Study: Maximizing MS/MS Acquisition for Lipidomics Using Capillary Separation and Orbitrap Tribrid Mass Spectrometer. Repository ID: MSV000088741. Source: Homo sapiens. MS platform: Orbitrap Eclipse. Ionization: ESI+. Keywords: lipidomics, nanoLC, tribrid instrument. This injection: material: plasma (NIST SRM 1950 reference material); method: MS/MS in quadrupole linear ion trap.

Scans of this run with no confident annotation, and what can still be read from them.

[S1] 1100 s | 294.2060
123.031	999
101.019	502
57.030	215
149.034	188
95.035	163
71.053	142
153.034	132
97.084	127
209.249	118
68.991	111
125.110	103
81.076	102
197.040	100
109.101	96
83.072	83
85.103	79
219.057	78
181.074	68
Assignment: Best ion formula, uncertain: C17H28NO3+.

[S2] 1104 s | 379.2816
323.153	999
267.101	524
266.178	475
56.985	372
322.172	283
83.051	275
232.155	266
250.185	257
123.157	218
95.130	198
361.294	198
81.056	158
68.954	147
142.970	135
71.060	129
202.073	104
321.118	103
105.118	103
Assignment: Not annotated.

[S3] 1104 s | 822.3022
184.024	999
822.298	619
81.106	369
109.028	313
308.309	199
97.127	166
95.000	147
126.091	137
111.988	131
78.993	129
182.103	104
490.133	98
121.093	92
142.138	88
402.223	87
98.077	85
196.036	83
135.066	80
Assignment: Unassigned.

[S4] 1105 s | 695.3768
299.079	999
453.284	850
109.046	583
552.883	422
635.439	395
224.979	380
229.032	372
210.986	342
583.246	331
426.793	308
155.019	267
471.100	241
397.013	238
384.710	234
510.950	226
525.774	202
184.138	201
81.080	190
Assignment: Best ion formula, uncertain: C38H56NaO10+.

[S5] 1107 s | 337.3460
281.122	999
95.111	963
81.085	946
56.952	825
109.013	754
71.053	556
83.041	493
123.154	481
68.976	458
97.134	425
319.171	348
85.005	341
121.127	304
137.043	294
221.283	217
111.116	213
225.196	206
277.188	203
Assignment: Unknown.

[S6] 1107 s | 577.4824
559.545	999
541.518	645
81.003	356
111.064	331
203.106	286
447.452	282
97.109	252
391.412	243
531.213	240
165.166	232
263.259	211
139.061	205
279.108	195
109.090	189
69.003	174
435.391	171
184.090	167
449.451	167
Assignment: No confident match or formula.

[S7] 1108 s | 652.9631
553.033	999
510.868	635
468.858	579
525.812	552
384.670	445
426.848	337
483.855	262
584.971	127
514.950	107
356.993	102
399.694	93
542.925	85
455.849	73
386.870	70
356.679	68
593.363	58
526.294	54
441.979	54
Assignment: Reads as inorganic or metal-containing ion. (p = 0.65)

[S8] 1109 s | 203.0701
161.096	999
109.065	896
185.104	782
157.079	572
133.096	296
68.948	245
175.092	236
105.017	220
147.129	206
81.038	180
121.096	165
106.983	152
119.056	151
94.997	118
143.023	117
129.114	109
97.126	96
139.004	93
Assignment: Unassigned.

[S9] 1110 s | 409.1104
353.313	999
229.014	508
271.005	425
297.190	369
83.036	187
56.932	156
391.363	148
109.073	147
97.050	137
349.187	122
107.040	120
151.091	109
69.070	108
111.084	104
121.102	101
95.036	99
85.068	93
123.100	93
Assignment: No annotation.

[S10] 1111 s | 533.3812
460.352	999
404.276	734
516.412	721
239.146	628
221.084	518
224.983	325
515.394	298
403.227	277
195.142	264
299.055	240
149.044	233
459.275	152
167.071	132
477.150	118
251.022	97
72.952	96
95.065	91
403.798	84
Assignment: Unknown.

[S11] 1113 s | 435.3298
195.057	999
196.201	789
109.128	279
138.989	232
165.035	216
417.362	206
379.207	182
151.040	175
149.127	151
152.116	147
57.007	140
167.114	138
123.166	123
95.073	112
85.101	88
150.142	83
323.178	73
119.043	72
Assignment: No confident match or formula.

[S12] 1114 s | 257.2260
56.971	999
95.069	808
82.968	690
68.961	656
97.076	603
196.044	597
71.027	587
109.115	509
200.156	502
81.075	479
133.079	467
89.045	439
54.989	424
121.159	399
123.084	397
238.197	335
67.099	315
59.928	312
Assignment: No confident match or formula.

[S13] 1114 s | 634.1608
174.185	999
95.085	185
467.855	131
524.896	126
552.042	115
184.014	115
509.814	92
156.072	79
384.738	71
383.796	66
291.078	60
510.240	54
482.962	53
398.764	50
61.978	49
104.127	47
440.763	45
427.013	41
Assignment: Not annotated.

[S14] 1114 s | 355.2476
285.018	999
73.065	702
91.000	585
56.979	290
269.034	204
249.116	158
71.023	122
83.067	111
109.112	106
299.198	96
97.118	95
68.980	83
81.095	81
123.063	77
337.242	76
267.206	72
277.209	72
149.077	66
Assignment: Best ion formula, uncertain: C20H35O5+. Much of the strong signal is not assigned to this ion.

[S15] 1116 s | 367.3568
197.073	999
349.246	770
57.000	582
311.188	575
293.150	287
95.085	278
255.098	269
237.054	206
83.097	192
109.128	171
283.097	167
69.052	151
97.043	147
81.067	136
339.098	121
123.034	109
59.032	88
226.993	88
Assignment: Best ion formula, uncertain: C24H47O2+. Much of the strong signal is not assigned to this ion.

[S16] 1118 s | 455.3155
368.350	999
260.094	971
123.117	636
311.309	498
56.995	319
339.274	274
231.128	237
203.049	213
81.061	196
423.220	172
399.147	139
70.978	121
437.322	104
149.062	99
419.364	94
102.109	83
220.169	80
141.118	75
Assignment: Best ion formula, uncertain: C29H43O4+.

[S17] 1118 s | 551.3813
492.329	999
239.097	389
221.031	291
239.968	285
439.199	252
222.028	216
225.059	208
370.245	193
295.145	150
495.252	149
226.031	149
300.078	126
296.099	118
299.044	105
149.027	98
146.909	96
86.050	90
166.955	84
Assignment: Tentative formulas, best first: C27H56N2O7P+ (score 0.09, explains 59%).

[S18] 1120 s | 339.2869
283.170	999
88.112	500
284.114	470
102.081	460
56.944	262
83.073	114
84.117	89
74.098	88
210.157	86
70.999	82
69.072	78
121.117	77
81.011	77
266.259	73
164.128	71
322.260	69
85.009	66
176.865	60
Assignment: Unassigned.

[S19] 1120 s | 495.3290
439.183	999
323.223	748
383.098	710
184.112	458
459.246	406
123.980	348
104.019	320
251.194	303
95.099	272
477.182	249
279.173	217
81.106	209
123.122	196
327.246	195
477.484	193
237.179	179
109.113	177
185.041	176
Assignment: No annotation.

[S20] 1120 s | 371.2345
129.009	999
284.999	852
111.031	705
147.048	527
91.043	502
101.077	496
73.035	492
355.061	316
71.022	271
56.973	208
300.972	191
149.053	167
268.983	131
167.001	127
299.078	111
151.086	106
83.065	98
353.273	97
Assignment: Best ion formula, uncertain: C22H36KO2+. Another ion of the same compound would help confirm this. Much of the strong signal is not assigned to this ion.

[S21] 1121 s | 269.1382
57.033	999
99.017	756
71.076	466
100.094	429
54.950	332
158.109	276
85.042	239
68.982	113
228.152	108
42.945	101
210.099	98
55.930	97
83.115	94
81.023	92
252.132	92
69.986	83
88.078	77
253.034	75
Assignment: Best ion formula, uncertain: C14H21O5+. Much of the strong signal is not assigned to this ion.

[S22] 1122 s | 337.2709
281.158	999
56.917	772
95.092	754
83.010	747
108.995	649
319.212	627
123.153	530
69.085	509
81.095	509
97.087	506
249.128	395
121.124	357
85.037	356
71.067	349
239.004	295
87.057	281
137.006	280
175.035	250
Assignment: Not annotated.

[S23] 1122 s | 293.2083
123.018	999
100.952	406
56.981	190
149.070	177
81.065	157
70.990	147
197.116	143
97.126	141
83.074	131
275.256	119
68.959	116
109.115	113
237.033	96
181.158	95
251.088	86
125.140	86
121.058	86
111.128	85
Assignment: Unassigned.

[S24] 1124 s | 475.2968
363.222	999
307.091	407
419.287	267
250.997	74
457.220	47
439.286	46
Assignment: Likely formula C28H43O4P ([M+H]+, ion C28H44O4P+). Class: Organic phosphoric acids and derivatives. A better scan would help confirm this. (p = 0.83).
Ranked candidates for C28H43O4P [M+H]+: 47% bis(2,4-ditert-butylphenyl) hydrogen phosphate, CC(C)(C)c1ccc(OP(=O)(O)Oc2ccc(C(C)(C)C)cc2C(C)(C)C)c(C(C)(C)C)c1; 53% other

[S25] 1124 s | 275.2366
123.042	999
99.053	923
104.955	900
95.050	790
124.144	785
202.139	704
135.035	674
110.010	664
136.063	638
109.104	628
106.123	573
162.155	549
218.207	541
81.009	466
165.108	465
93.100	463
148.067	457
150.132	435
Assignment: Best ion formula, uncertain: C19H31O+. A better scan would help confirm this. Much of the strong signal is not assigned to this ion.
